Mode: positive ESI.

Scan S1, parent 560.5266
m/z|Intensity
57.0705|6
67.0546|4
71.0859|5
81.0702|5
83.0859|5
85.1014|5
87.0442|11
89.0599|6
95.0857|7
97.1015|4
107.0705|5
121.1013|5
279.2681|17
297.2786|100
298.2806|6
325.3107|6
Fragments with one fitting formula: 95.0857 C7H11+, 89.0599 C4H9O2+, 87.0442 C4H7O2+, 81.0702 C6H9+, 71.0859 C5H11+, 57.0705 C4H9+. Tentative formulas, best first: C33H70NO5+, score 0.24. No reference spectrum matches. RT 442 s.

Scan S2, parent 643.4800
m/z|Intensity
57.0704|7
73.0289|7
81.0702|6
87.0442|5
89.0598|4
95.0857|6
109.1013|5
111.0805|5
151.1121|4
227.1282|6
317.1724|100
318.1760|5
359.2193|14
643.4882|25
Tentative composition C32H68NO11+. The selected precursor is its M+1 isotope peak. RT 440 s.

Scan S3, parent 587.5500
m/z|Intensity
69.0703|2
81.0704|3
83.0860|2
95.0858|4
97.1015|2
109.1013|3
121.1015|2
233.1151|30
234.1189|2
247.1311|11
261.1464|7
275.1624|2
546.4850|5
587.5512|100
Tentative composition C36H72N2NaO2+. Another ion of the same compound would help confirm this. RT 444 s.

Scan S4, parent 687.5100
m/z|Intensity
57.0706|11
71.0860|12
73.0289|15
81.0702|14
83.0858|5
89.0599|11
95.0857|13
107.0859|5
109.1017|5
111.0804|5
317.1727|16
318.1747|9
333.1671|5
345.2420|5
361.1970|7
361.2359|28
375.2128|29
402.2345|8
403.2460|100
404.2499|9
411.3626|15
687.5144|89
Fragments with one fitting formula: 107.0859 C8H11+, 95.0857 C7H11+, 89.0599 C4H9O2+, 81.0702 C6H9+, 73.0289 C3H5O2+, 71.0860 C5H11+, 57.0706 C4H9+. Formula: undetermined. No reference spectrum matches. RT 441 s.

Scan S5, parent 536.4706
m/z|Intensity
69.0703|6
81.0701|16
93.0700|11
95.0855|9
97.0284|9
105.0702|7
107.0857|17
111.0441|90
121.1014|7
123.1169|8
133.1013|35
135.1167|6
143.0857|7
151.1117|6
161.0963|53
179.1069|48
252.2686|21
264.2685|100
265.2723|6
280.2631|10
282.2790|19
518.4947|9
Tentative composition C33H62NO4+. RT 443 s.
Peak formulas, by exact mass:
m/z 282.2790 C18H36NO+
m/z 280.2631 C18H34NO+
m/z 264.2685 C18H34N+
m/z 252.2686 C17H34N+
m/z 179.1069 C11H15O2+
m/z 161.0963 C11H13O+
m/z 151.1117 C10H15O+
m/z 143.0857 C11H11+
m/z 135.1167 C10H15+
m/z 123.1169 C9H15+
m/z 111.0441 C6H7O2+
m/z 107.0857 C8H11+
m/z 105.0702 C8H9+
m/z 97.0284 C5H5O2+
m/z 95.0855 C7H11+
m/z 93.0700 C7H9+
m/z 81.0701 C6H9+
m/z 69.0703 C5H9+

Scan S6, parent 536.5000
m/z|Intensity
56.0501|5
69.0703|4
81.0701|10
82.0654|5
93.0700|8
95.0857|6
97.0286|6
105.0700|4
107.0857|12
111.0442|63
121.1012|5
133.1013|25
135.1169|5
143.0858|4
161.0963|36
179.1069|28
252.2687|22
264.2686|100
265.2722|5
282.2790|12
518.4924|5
Fragments with one fitting formula: 135.1169 C10H15+, 107.0857 C8H11+, 97.0286 C5H5O2+, 95.0857 C7H11+, 93.0700 C7H9+, 81.0701 C6H9+. Formula: undetermined. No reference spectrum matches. RT 441 s.

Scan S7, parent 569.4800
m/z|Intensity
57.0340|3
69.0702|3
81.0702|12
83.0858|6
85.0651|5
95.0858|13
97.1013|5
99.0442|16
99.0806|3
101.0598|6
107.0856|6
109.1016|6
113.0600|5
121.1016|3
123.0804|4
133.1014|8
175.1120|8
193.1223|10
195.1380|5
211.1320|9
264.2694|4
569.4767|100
Fragments with one fitting formula: 113.0600 C6H9O2+, 109.1016 C8H13+, 107.0856 C8H11+, 97.1013 C7H13+, 95.0858 C7H11+, 85.0651 C5H9O+, 83.0858 C6H11+, 81.0702 C6H9+, 69.0702 C5H9+, 57.0340 C3H5O+. Formula: undetermined. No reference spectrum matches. RT 439 s.

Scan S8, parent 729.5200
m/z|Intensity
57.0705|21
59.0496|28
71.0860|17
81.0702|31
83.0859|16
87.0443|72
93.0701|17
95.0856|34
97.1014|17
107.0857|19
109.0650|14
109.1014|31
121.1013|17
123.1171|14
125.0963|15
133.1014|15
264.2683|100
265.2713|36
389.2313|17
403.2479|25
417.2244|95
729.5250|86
Fragments with one fitting formula: 123.1171 C9H15+, 109.1014 C8H13+, 109.0650 C7H9O+, 107.0857 C8H11+, 97.1014 C7H13+, 95.0856 C7H11+, 93.0701 C7H9+, 87.0443 C4H7O2+, 83.0859 C6H11+, 81.0702 C6H9+, 71.0860 C5H11+, 59.0496 C3H7O+, 57.0705 C4H9+. Formula: undetermined. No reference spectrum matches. RT 439 s.

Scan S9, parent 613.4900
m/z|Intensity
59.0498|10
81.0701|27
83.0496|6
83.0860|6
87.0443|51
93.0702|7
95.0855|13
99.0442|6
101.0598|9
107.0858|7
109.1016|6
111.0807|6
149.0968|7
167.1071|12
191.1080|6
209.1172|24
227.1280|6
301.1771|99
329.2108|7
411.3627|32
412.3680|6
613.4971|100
Fragments with one fitting formula: 149.0968 C10H13O+, 111.0807 C7H11O+, 109.1016 C8H13+, 107.0858 C8H11+, 99.0442 C5H7O2+, 95.0855 C7H11+, 93.0702 C7H9+, 87.0443 C4H7O2+, 83.0860 C6H11+, 83.0496 C5H7O+, 81.0701 C6H9+, 59.0498 C3H7O+. Formula: undetermined. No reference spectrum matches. RT 438 s.

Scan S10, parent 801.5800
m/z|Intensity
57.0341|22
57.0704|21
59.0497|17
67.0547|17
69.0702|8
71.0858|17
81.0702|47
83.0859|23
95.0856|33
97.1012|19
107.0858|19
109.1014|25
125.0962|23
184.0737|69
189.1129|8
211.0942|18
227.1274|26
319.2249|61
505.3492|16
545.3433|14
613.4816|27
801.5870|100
Fragments with one fitting formula: 109.1014 C8H13+, 107.0858 C8H11+, 97.1012 C7H13+, 95.0856 C7H11+, 83.0859 C6H11+, 81.0702 C6H9+, 71.0858 C5H11+, 69.0702 C5H9+, 67.0547 C5H7+, 59.0497 C3H7O+, 57.0704 C4H9+, 57.0341 C3H5O+. Formula: undetermined. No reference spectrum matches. RT 442 s.

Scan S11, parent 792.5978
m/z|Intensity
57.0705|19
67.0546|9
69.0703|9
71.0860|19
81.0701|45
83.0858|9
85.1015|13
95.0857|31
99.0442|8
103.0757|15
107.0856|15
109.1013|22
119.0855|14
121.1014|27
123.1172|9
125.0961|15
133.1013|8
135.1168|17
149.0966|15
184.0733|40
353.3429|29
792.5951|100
Fragments with one fitting formula: 149.0966 C10H13O+, 135.1168 C10H15+, 123.1172 C9H15+, 119.0855 C9H11+, 109.1013 C8H13+, 107.0856 C8H11+, 103.0757 C5H11O2+, 95.0857 C7H11+, 85.1015 C6H13+, 83.0858 C6H11+, 81.0701 C6H9+, 71.0860 C5H11+, 69.0703 C5H9+, 67.0546 C5H7+, 57.0705 C4H9+. Formula: undetermined. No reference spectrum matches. RT 443 s.

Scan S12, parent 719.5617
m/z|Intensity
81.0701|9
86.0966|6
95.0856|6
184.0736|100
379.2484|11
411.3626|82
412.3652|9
Fragments with one fitting formula: 95.0856 C7H11+, 86.0966 C5H12N+, 81.0701 C6H9+. Formula: undetermined. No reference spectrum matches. RT 443 s.

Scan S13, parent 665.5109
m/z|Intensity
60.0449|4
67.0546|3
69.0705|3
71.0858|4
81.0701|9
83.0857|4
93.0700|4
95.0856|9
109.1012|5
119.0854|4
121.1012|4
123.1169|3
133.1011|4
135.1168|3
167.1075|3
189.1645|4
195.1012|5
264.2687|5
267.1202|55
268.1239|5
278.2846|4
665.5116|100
Fragments with one fitting formula: 167.1075 C10H15O2+, 135.1168 C10H15+, 123.1169 C9H15+, 119.0854 C9H11+, 109.1012 C8H13+, 95.0856 C7H11+, 93.0700 C7H9+, 83.0857 C6H11+, 81.0701 C6H9+, 71.0858 C5H11+, 69.0705 C5H9+, 67.0546 C5H7+, 60.0449 C2H6NO+. Tentative formulas, best first: C38H69N2O7+, score 0.31. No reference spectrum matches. RT 444 s.

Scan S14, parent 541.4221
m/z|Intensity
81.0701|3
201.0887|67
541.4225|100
Tentative composition C33H58NaO4+. Another ion of the same compound would help confirm this. RT 441 s.
Peak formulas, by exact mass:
m/z 541.4225 C33H58NaO4+ precursor
m/z 201.0887 C11H14NaO2+
m/z 81.0701 C6H9+

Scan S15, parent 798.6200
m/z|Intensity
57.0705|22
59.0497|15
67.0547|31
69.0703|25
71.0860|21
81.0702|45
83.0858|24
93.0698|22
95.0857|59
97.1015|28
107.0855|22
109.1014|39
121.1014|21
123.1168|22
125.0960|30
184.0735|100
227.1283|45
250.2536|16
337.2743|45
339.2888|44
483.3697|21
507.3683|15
Fragments with one fitting formula: 123.1168 C9H15+, 109.1014 C8H13+, 107.0855 C8H11+, 97.1015 C7H13+, 95.0857 C7H11+, 93.0698 C7H9+, 83.0858 C6H11+, 81.0702 C6H9+, 71.0860 C5H11+, 69.0703 C5H9+, 67.0547 C5H7+, 59.0497 C3H7O+, 57.0705 C4H9+. Formula: undetermined. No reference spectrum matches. RT 439 s.

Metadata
Species: Homo sapiens
Mass spectrometer: Q Exactive
Extract: ethanol-water (9:1)
Method: C18 positive ESI, Q Exactive
Material: vagina
Clinical group: healthy
Study: Amerindians UrbanizationGradient
Keywords: feces, urine, skin, urban
